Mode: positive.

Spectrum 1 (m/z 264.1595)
MZ 95.0492 INT 1 C6H7O+
MZ 98.0601 INT 1 C5H8NO+
MZ 101.0598 INT 2 C5H9O2+
MZ 144.0656 INT 20 C6H10NO3+
MZ 190.0707 INT 1
MZ 200.1073 INT 1 C13H14NO+ (C2H8O2 lost)
MZ 202.1224 INT 1 C13H16NO+ (C2H6O2 lost)
MZ 204.1026 INT 1 C12H14NO2+ (C3H8O lost)
MZ 218.1165 INT 2
MZ 219.1134 INT 1
MZ 220.1334 INT 1 C13H18NO2+ (C2H4O lost)
MZ 228.1027 INT 1
MZ 236.0925 INT 1
MZ 246.0913 INT 1
MZ 246.1118 INT 6
MZ 246.1503 INT 2
MZ 247.1109 INT 2
MZ 264.1599 INT 100 C15H22NO3+ precursor
Call: Ion formula probably C15H22NO3+. Observed at 1.4 min.

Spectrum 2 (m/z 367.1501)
MZ 144.0809 INT 47 C10H10N+
MZ 156.0810 INT 44 C11H10N+
MZ 168.0806 INT 15 C12H10N+
MZ 170.0600 INT 25 C11H8NO+
MZ 184.0758 INT 29 C12H10NO+
MZ 188.0707 INT 42 C11H10NO2+
MZ 202.0863 INT 36 C12H12NO2+
MZ 229.0977 INT 64 C13H13N2O2+
MZ 230.0814 INT 100 C13H12NO3+
MZ 247.1080 INT 50 C13H15N2O3+
MZ 254.0815 INT 17 C15H12NO3+
MZ 258.1126 INT 22 C15H16NO3+
MZ 314.1018 INT 14 C17H16NO5+ (2 H2O + NH3 lost)
MZ 332.1128 INT 32 C17H18NO6+ (H2O + NH3 lost)
MZ 349.1028 INT 31
MZ 349.1405 INT 24 C17H21N2O6+ (H2O lost)
MZ 350.1278 INT 24
MZ 367.1510 INT 84 C17H23N2O7+ precursor
Call: Likely 1-beta-D-Glucopyranosyl-L-tryptophan, NC(Cc1cn(C2OC(CO)C(O)C(O)C2O)c2ccccc12)C(=O)O or a close isomer (C17H22N2O7, [M+H]+). Observed at 1.6 min.
Possible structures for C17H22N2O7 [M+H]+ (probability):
- 30% Tryptophan 2-C-mannoside, NC(Cc1c(C2OC(CO)C(O)C(O)C2O)[nH]c2ccccc12)C(=O)O
- 12% O=C(O)C1Cc2c([nH]c3ccccc23)C(C(O)C(O)C(O)C(O)CO)N1
- 10% 1-beta-D-Glucopyranosyl-L-tryptophan, NC(Cc1cn(C2OC(CO)C(O)C(O)C2O)c2ccccc12)C(=O)O
- 48% something else

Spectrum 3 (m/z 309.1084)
MZ 121.1013 INT 4 C9H13+
MZ 137.0949 INT 5
MZ 220.0969 INT 4 C12H14NO3+ (C2H3NO3 lost)
MZ 234.9720 INT 4
MZ 245.0918 INT 4 C13H13N2O3+ (CH2O2 + H2O lost)
MZ 247.1079 INT 6 C13H15N2O3+ (CH2O3 lost)
MZ 263.1035 INT 12 C13H15N2O4+ (CH2O2 lost)
MZ 264.0866 INT 5 C13H14NO5+ (CH3NO lost)
MZ 264.1245 INT 5
MZ 265.1194 INT 5
MZ 273.0871 INT 21 C14H13N2O4+ (2 H2O lost)
MZ 273.1221 INT 10
MZ 280.9771 INT 5
MZ 291.0978 INT 38 C14H15N2O5+ (H2O lost)
MZ 291.1339 INT 32
MZ 292.0831 INT 5
MZ 292.1260 INT 8
MZ 309.1084 INT 100 C14H17N2O6+ precursor
Call: C14H17N2O6+; most likely C14H16N2O6 as [M+H]+. No structure assigned. Observed at 1.5 min.

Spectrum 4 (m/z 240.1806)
MZ 89.0598 INT 48 C4H9O2+
MZ 103.0391 INT 19 C4H7O3+
MZ 107.0700 INT 5 C4H11O3+
MZ 115.0386 INT 8 C5H7O3+
MZ 116.0423 INT 7
MZ 133.0860 INT 35
MZ 151.0958 INT 5 C6H15O4+ (C4H11NO lost)
MZ 164.0783 INT 6
MZ 167.0695 INT 5
MZ 177.1115 INT 6 C8H17O4+ (C2H9NO lost)
MZ 178.0857 INT 5
MZ 181.0964 INT 5
MZ 194.0803 INT 7
MZ 195.1232 INT 100 C8H19O5+ (C2H7N lost)
MZ 222.0745 INT 11
MZ 222.1120 INT 5
MZ 222.1233 INT 8
MZ 223.1094 INT 11
Call: C10H26NO5+; most likely C10H22O5 as [M+NH4]+. No structure assigned. Likely class: Organooxygen compounds. Observed at 1.6 min.
Possible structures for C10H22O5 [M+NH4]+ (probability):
- 43% 3,6,9,12-Tetraoxatetradecan-1-ol, CCOCCOCCOCCOCCO
- 57% something else

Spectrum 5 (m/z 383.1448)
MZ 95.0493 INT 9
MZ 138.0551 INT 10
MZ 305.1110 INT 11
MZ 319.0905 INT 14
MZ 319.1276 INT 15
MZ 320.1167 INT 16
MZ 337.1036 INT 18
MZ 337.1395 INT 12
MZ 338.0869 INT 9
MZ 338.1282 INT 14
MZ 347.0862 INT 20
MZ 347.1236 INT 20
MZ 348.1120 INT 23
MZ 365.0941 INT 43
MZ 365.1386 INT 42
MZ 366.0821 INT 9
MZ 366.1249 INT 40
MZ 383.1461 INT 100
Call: Ion formula probably C17H23N2O8+. This ion alone may not settle the call. Observed at 1.3 min.

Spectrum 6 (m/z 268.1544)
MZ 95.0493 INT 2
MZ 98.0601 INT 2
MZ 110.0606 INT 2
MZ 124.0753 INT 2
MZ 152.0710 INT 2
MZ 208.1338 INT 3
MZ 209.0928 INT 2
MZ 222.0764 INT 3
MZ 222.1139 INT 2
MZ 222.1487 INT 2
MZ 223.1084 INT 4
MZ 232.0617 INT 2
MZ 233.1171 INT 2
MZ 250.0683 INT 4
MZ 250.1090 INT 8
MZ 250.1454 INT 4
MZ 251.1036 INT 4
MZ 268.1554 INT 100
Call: Ion formula probably C14H22NO4+. Observed at 1.2 min.

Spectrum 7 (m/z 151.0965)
MZ 89.0598 INT 100 C4H9O2+ (piece *CCOCCO)
MZ 95.0855 INT 4
MZ 100.0244 INT 7
MZ 107.0856 INT 4
MZ 109.0761 INT 11
MZ 110.0602 INT 4
MZ 128.0193 INT 14
Call: [M+H]+ of C6H14O4, probably Triethylene glycol, OCCOCCOCCO. Likely class: Organooxygen compounds. Observed at 1.1 min.
Possible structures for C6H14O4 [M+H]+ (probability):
- 80% Triethylene glycol, OCCOCCOCCO
- 20% something else

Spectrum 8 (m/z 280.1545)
MZ 81.0704 INT 1 C6H9+
MZ 85.0285 INT 1 C4H5O2+
MZ 138.0545 INT 1 C7H8NO2+
MZ 178.0864 INT 1 C10H12NO2+
MZ 190.0862 INT 1 C11H12NO2+ (C4H10O2 lost)
MZ 216.1022 INT 1 C13H14NO2+ (C2H8O2 lost)
MZ 218.1171 INT 2 C13H16NO2+ (C2H6O2 lost)
MZ 220.0979 INT 2
MZ 234.1126 INT 1 C13H16NO3+ (C2H6O lost)
MZ 234.1502 INT 2
MZ 235.1082 INT 2
MZ 244.0973 INT 1
MZ 262.0718 INT 2
MZ 262.1106 INT 3
MZ 262.1468 INT 2
MZ 263.1029 INT 1
MZ 263.1315 INT 1
MZ 280.1551 INT 100 C15H22NO4+ precursor
Call: Ion formula probably C15H22NO4+. Observed at 1.3 min.

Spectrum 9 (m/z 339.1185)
MZ 232.0963 INT 14 C13H14NO3+
MZ 247.1073 INT 11 C13H15N2O3+ (C2H4O4 lost)
MZ 259.1082 INT 9 C14H15N2O3+ (CH4O4 lost)
MZ 275.1018 INT 18 C14H15N2O4+ (CH2O2 + H2O lost)
MZ 276.0846 INT 13
MZ 277.1180 INT 16 C14H17N2O4+ (CH2O3 lost)
MZ 279.0971 INT 8 C13H15N2O5+ (C2H4O2 lost)
MZ 293.1131 INT 24 C14H17N2O5+ (CH2O2 lost)
MZ 294.0972 INT 8 C14H16NO6+ (CH3NO lost)
MZ 294.1401 INT 10
MZ 303.0973 INT 21 C15H15N2O5+ (2 H2O lost)
MZ 303.1310 INT 9
MZ 304.1215 INT 8
MZ 321.1078 INT 87 C15H17N2O6+ (H2O lost)
MZ 321.1451 INT 36
MZ 322.0933 INT 20
MZ 322.1338 INT 20
MZ 339.1184 INT 100 C15H19N2O7+ precursor
Call: C15H19N2O7+; most likely C15H18N2O7 as [M+H]+. No structure assigned. Observed at 1.7 min.

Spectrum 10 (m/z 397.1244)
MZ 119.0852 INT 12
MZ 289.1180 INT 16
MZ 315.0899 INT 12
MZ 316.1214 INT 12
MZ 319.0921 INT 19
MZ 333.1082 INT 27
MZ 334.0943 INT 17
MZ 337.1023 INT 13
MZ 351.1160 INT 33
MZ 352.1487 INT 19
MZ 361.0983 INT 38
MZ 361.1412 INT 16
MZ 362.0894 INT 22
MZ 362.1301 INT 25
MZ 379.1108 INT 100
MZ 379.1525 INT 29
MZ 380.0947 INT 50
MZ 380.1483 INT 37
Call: Mass differences fit C2H4O2 to 337.1023, CH2O2 + H2O to 333.1082. Small ions: 119.0852 C9H11+. Observed at 1.5 min.

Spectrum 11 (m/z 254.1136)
MZ 87.0444 INT 2 C4H7O2+
MZ 99.0440 INT 1 C5H7O2+
MZ 127.0736 INT 3
MZ 152.0710 INT 1 C8H10NO2+
MZ 169.0978 INT 1 C8H13N2O2+ (C3H3NO2 lost)
MZ 181.0977 INT 1 C9H13N2O2+ (C2H3NO2 lost)
MZ 190.0856 INT 1
MZ 192.1025 INT 1
MZ 194.0814 INT 1 C10H12NO3+ (CH4N2O lost)
MZ 195.1138 INT 1 C10H15N2O2+ (CHNO2 lost)
MZ 208.0612 INT 1 C10H10NO4+ (CH6N2 lost)
MZ 208.1088 INT 16 C10H14N3O2+ (CH2O2 lost)
MZ 219.1023 INT 1
MZ 236.0896 INT 5
MZ 236.1315 INT 2
MZ 236.1657 INT 1
MZ 237.1246 INT 1
MZ 254.1144 INT 100 C11H16N3O4+ precursor
Call: Ion formula probably C11H16N3O4+. Observed at 1.3 min.

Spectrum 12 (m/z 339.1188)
MZ 232.0966 INT 10 C13H14NO3+
MZ 259.1092 INT 7
MZ 261.0869 INT 6 C13H13N2O4+ (C2H6O3 lost)
MZ 275.1019 INT 15 C14H15N2O4+ (CH2O2 + H2O lost)
MZ 275.1394 INT 6
MZ 276.0882 INT 6
MZ 277.1185 INT 9 C14H17N2O4+ (CH2O3 lost)
MZ 293.1137 INT 20 C14H17N2O5+ (CH2O2 lost)
MZ 294.0975 INT 7 C14H16NO6+ (CH3NO lost)
MZ 303.0976 INT 20 C15H15N2O5+ (2 H2O lost)
MZ 303.1334 INT 12
MZ 304.0825 INT 9 C15H14NO6+ (H2O + NH3 lost)
MZ 321.0702 INT 7
MZ 321.1088 INT 65 C15H17N2O6+ (H2O lost)
MZ 321.1456 INT 19
MZ 322.0923 INT 14 C15H16NO7+ (NH3 lost)
MZ 322.1375 INT 11
MZ 339.1190 INT 100 C15H19N2O7+ precursor
Call: C15H19N2O7+; most likely C15H18N2O7 as [M+H]+. No structure assigned. Observed at 1.1 min.

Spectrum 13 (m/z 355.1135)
MZ 124.0758 INT 21 C7H10NO+
MZ 265.1185 INT 28 C13H17N2O4+ (C2H2O4 lost)
MZ 281.1130 INT 22 C13H17N2O5+ (C2H2O3 lost)
MZ 291.0966 INT 38
MZ 291.1311 INT 29
MZ 292.1212 INT 21
MZ 293.1137 INT 23 C14H17N2O5+ (CH2O3 lost)
MZ 309.1081 INT 40 C14H17N2O6+ (CH2O2 lost)
MZ 310.1343 INT 34
MZ 319.0929 INT 41 C15H15N2O6+ (2 H2O lost)
MZ 319.1282 INT 42
MZ 320.0770 INT 21 C15H14NO7+ (H2O + NH3 lost)
MZ 320.1161 INT 25
MZ 337.1030 INT 100 C15H17N2O7+ (H2O lost)
MZ 337.1404 INT 85
MZ 338.0875 INT 35 C15H16NO8+ (NH3 lost)
MZ 338.1277 INT 56
MZ 355.1111 INT 72 C15H19N2O8+ precursor
Call: C15H19N2O8+; most likely C15H18N2O8 as [M+H]+. No structure assigned. Observed at 1.5 min.

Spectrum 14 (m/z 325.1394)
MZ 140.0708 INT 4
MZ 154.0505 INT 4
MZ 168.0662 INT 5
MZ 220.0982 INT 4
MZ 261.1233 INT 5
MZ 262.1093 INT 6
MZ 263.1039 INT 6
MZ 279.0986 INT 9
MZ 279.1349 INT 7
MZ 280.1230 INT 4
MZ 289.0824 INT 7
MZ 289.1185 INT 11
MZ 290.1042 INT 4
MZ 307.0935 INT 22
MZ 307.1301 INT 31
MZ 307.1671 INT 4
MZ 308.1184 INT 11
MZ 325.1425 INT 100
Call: Mass differences fit H2O to 307.1301, 2 H2O to 289.1185, CH2O2 to 279.1349, C2H6O to 279.0986. Small ions: 140.0708 C7H10NO2+. Observed at 1.5 min.

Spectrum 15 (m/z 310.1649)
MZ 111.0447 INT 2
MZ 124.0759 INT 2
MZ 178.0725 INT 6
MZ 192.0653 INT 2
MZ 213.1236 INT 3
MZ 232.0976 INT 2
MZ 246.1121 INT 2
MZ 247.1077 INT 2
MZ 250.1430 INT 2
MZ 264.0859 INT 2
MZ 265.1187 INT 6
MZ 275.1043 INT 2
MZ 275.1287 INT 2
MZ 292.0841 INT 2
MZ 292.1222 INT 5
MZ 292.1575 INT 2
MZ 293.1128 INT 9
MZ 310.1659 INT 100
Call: Ion formula C16H24NO5+; adduct and structure open. This ion alone may not settle the call. Observed at 1.1 min.

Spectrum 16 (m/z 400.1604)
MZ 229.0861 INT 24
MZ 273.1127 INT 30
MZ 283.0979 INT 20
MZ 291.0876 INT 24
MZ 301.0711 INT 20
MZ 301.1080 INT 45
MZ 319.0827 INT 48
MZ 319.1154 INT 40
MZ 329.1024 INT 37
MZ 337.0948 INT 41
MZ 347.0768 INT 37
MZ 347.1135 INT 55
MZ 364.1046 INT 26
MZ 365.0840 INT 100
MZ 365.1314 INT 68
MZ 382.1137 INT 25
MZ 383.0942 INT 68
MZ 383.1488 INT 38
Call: Ion formula C18H26NO9+; adduct and structure open. This scan alone may not settle the call. Observed at 1.7 min.

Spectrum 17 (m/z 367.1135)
MZ 188.0709 INT 15 C11H10NO2+
MZ 202.0869 INT 13 C12H12NO2+
MZ 229.0973 INT 15 C13H13N2O2+
MZ 230.0804 INT 26 C13H12NO3+
MZ 303.0964 INT 17
MZ 304.1216 INT 12
MZ 305.1116 INT 12
MZ 307.0931 INT 12 C14H15N2O6+ (C2H4O2 lost)
MZ 321.1080 INT 28 C15H17N2O6+ (CH2O2 lost)
MZ 322.1359 INT 14
MZ 331.0907 INT 21
MZ 331.1291 INT 17
MZ 332.1142 INT 20
MZ 349.1029 INT 71 C16H17N2O7+ (H2O lost)
MZ 349.1404 INT 53
MZ 350.0913 INT 14
MZ 350.1330 INT 30
MZ 367.1127 INT 100 C16H19N2O8+ precursor
Call: Ion formula probably C16H19N2O8+. Observed at 1.2 min.

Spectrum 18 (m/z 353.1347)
MZ 136.0755 INT 6 C8H10NO+
MZ 246.1126 INT 5 C14H16NO3+
MZ 273.1237 INT 6 C15H17N2O3+ (CH4O4 lost)
MZ 289.1184 INT 12 C15H17N2O4+ (CH2O2 + H2O lost)
MZ 290.1045 INT 7
MZ 291.0985 INT 5 C14H15N2O5+ (C2H6O2 lost)
MZ 291.1345 INT 8 C15H19N2O4+ (CH2O3 lost)
MZ 293.1131 INT 7 C14H17N2O5+ (C2H4O2 lost)
MZ 303.1281 INT 6
MZ 307.0927 INT 9 C14H15N2O6+ (C2H6O lost)
MZ 307.1292 INT 11 C15H19N2O5+ (CH2O2 lost)
MZ 317.1111 INT 11
MZ 318.0999 INT 6
MZ 335.0870 INT 23
MZ 335.1241 INT 40 C16H19N2O6+ (H2O lost)
MZ 336.1132 INT 15
MZ 336.1525 INT 5
MZ 353.1354 INT 100 C16H21N2O7+ precursor
Call: Ion formula probably C16H21N2O7+. Observed at 1.2 min.

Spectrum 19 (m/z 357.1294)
MZ 84.0811 INT 19 C5H10N+
MZ 110.0602 INT 20 C6H8NO+
MZ 206.0810 INT 30 C11H12NO3+
MZ 252.0869 INT 22 C12H14NO5+
MZ 254.1632 INT 42
MZ 276.0881 INT 31
MZ 293.1123 INT 29 C14H17N2O5+ (CH2O2 + H2O lost)
MZ 294.0961 INT 50
MZ 295.1279 INT 20
MZ 304.0829 INT 24
MZ 311.1212 INT 33
MZ 312.1108 INT 38
MZ 321.1066 INT 52
MZ 322.0931 INT 83 C15H16NO7+ (H2O + NH3 lost)
MZ 322.1291 INT 19
MZ 339.1195 INT 88 C15H19N2O7+ (H2O lost)
MZ 339.1550 INT 19
MZ 340.1033 INT 100 C15H18NO8+ (NH3 lost)
Call: C15H21N2O8+; most likely C15H20N2O8 as [M+H]+. No structure assigned. Observed at 1.2 min.

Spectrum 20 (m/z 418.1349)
MZ 101.0599 INT 20 C5H9O2+
MZ 111.0441 INT 54 C6H7O2+
MZ 129.0548 INT 57 C6H9O3+
MZ 147.0653 INT 32 C6H11O4+
MZ 183.1019 INT 24 C10H15O3+
MZ 201.1120 INT 100 C10H17O4+
MZ 291.0861 INT 19 C15H15O6+
MZ 301.0708 INT 17 C16H13O6+
MZ 319.0810 INT 24 C16H15O7+ (CH9NO4 lost)
MZ 337.0927 INT 36 C16H17O8+ (CH7NO3 lost)
MZ 347.0754 INT 19 C17H15O8+ (H9NO3 lost)
MZ 347.1136 INT 15
MZ 355.1034 INT 21 C16H19O9+ (CH5NO2 lost)
MZ 365.0874 INT 48 C17H17O9+ (2 H2O + NH3 lost)
MZ 365.1238 INT 15
MZ 383.0979 INT 45 C17H19O10+ (H2O + NH3 lost)
MZ 401.1082 INT 17 C17H21O11+ (NH3 lost)
MZ 401.2173 INT 31
Call: C17H24NO11+; most likely C17H20O11 as [M+NH4]+. No structure assigned. Observed at 1.1 min.

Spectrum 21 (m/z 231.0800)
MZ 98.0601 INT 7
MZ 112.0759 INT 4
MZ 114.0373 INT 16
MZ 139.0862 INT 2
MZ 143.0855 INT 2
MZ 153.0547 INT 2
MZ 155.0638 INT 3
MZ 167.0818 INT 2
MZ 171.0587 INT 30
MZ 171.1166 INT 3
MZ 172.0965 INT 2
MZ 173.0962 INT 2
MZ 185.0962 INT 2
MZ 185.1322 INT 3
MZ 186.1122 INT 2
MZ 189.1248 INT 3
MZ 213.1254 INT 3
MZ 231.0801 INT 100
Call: Mass differences fit C2H4O2 to 171.0587. Small ions: 172.0965 C8H14NO3+, 167.0818 C8H11N2O2+, 153.0547 C8H9O3+, 139.0862 C7H11N2O+, 112.0759 C6H10NO+, 98.0601 C5H8NO+. Formula candidates: C9H15N2O3S+ 0.27. Observed at 1.2 min.

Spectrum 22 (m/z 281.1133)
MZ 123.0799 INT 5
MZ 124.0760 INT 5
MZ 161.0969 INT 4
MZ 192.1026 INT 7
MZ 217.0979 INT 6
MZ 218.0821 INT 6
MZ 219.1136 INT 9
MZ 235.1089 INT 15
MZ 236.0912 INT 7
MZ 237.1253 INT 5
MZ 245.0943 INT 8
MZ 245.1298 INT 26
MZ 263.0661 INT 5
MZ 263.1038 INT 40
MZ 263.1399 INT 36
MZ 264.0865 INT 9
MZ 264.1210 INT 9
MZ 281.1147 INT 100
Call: Ion formula C13H17N2O5+; adduct and structure open. This scan alone may not settle the call. Observed at 1.8 min.

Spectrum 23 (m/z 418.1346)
MZ 101.0597 INT 15 C5H9O2+
MZ 111.0440 INT 40 C6H7O2+
MZ 129.0546 INT 60 C6H9O3+
MZ 147.0652 INT 33 C6H11O4+
MZ 183.1015 INT 26 C10H15O3+
MZ 201.1117 INT 100 C10H17O4+
MZ 291.0866 INT 23 C15H15O6+
MZ 301.0703 INT 16 C16H13O6+
MZ 319.0811 INT 33 C16H15O7+ (CH9NO4 lost)
MZ 319.1184 INT 18
MZ 337.0919 INT 40 C16H17O8+ (CH7NO3 lost)
MZ 347.0747 INT 22
MZ 355.1039 INT 32
MZ 365.0867 INT 44 C17H17O9+ (2 H2O + NH3 lost)
MZ 365.1245 INT 23
MZ 383.0980 INT 47 C17H19O10+ (H2O + NH3 lost)
MZ 401.1067 INT 21
MZ 401.2194 INT 26
Call: C17H24NO11+; most likely C17H20O11 as [M+NH4]+. No structure assigned. Observed at 1.6 min.

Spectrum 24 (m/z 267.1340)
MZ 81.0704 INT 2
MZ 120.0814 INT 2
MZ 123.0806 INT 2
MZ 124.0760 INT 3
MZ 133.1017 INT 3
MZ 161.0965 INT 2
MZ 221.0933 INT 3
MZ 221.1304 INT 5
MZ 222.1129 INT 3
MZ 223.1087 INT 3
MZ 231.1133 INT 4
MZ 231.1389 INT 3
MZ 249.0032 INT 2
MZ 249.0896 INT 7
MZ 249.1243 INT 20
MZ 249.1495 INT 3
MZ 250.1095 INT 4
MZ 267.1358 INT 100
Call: Mass differences fit H2O to 249.1243, 2 H2O to 231.1133, CH3NO to 222.1129, C2H6O to 221.0933. Small ions: 124.0760 C7H10NO+, 123.0806 C8H11O+, 81.0704 C6H9+. Observed at 1.4 min.

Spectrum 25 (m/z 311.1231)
MZ 95.0492 INT 6 C6H7O+
MZ 124.0756 INT 8 C7H10NO+
MZ 126.0553 INT 10 C6H8NO2+
MZ 136.0757 INT 8 C8H10NO+
MZ 204.1027 INT 11 C12H14NO2+
MZ 232.0968 INT 9 C13H14NO3+ (CH5NO3 lost)
MZ 247.1079 INT 11 C13H15N2O3+ (CH2O2 + H2O lost)
MZ 248.0916 INT 11 C13H14NO4+ (CH5NO2 lost)
MZ 249.1244 INT 9 C13H17N2O3+ (CH2O3 lost)
MZ 251.1032 INT 6 C12H15N2O4+ (C2H4O2 lost)
MZ 265.1193 INT 19 C13H17N2O4+ (CH2O2 lost)
MZ 266.1012 INT 8
MZ 275.1023 INT 14 C14H15N2O4+ (2 H2O lost)
MZ 276.0876 INT 9 C14H14NO5+ (H2O + NH3 lost)
MZ 293.1137 INT 63 C14H17N2O5+ (H2O lost)
MZ 293.1494 INT 11
MZ 294.0984 INT 17
MZ 311.1245 INT 100 C14H19N2O6+ precursor
Call: C14H19N2O6+; most likely C14H18N2O6 as [M+H]+. No structure assigned. Observed at 1.7 min.

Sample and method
Source given for the study: environmental samples
Instrument: Q Exactive
Study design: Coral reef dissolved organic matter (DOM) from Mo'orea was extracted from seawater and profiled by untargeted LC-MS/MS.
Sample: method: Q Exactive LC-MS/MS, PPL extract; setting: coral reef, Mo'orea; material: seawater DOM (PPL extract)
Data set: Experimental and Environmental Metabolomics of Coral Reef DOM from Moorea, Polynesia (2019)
